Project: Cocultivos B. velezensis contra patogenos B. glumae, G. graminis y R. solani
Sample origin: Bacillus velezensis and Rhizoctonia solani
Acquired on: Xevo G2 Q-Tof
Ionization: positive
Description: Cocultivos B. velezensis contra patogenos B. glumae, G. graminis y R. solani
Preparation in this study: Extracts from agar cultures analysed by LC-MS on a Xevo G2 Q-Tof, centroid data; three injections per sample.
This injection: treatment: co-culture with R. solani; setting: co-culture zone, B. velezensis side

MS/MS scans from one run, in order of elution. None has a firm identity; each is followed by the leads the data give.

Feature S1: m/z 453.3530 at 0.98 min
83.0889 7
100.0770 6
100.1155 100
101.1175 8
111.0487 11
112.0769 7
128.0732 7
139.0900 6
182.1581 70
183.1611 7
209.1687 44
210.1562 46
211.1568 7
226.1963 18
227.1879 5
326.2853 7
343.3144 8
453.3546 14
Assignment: Low-mass fragments fit 112.0769 C6H10NO+, 100.0770 C5H10NO+.

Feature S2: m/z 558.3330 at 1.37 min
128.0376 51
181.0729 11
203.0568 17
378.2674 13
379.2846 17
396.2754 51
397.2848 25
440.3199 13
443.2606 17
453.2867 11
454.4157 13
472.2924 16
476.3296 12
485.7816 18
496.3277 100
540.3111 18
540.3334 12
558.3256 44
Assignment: Neutral losses: C6H12O6 to 378.2674.

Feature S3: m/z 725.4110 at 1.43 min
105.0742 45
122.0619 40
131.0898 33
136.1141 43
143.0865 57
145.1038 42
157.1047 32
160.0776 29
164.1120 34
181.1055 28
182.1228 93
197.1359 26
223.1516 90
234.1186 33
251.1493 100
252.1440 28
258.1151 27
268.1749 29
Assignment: Low-mass fragments fit 143.0865 C11H11+.

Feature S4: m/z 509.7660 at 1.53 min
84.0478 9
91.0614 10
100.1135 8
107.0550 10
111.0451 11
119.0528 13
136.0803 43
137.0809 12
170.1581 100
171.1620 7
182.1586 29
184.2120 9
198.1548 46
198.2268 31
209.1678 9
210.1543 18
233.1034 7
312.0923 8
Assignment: Low-mass fragments fit 111.0451 C6H7O2+, 100.1135 C6H14N+.

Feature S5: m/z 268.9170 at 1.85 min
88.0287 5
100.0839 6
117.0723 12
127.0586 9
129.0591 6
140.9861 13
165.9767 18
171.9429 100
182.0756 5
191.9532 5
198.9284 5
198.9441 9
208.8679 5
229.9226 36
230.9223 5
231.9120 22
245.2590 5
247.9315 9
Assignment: Reads as inorganic or metal-containing ion. Estimated probability 0.65.

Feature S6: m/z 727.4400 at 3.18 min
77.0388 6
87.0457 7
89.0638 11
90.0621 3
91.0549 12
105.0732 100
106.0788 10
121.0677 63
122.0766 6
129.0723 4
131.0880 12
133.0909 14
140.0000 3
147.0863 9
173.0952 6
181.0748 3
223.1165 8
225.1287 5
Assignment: Low-mass fragments fit 91.0549 C7H7+, 77.0388 C6H5+.

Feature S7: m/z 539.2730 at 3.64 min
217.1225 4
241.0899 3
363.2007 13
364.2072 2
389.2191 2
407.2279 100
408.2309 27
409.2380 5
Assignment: Neutral losses: C5H8O4 to 407.2279. Tentative formulas, best first: C29H39N4O4S+ 0.09.

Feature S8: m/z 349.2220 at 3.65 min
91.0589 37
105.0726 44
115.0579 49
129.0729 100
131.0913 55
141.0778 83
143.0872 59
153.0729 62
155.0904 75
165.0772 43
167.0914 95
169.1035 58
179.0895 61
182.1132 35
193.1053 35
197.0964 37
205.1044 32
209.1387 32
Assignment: Low-mass fragments fit 143.0872 C11H11+, 141.0778 C5H9N4O+.

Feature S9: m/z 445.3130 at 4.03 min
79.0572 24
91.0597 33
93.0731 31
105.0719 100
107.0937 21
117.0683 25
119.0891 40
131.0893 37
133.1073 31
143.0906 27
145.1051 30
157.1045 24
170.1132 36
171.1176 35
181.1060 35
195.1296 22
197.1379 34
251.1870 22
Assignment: Low-mass fragments fit 171.1176 C13H15+.

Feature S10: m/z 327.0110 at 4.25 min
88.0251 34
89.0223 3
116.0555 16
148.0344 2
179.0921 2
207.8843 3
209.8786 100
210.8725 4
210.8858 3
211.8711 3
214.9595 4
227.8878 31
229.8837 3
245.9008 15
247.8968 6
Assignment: Reads as inorganic or metal-containing ion. Estimated probability 0.80.

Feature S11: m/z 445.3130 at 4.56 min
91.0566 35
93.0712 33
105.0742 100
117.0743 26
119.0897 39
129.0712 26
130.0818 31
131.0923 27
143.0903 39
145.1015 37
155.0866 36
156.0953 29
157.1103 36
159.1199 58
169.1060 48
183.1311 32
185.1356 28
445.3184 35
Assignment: Low-mass fragments fit 155.0866 C12H11+, 145.1015 C11H13+, 129.0712 C10H9+, 93.0712 C7H9+.

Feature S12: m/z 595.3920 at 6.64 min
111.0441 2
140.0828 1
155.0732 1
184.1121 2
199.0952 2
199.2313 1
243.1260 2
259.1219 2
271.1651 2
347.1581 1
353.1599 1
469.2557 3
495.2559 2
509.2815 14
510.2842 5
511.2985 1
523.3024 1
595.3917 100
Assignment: Tentative composition C33H55O9+. A better scan would help confirm this.

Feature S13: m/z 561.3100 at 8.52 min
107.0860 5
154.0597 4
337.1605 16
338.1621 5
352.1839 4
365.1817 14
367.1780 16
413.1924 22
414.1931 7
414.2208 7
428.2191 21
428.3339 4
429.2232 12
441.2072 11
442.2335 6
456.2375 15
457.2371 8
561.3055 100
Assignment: Low-mass fragments fit 107.0860 C8H11+.

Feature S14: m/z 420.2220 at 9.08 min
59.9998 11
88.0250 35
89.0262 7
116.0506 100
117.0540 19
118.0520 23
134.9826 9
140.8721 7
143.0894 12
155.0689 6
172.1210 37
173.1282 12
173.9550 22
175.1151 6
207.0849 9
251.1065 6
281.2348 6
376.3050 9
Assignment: Low-mass fragments fit 116.0506 C8H6N+.

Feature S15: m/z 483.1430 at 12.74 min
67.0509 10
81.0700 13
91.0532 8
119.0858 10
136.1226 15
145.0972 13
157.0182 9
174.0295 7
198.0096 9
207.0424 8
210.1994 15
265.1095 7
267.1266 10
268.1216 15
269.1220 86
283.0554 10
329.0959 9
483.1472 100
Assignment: Low-mass fragments fit 119.0858 C9H11+, 81.0700 C6H9+.
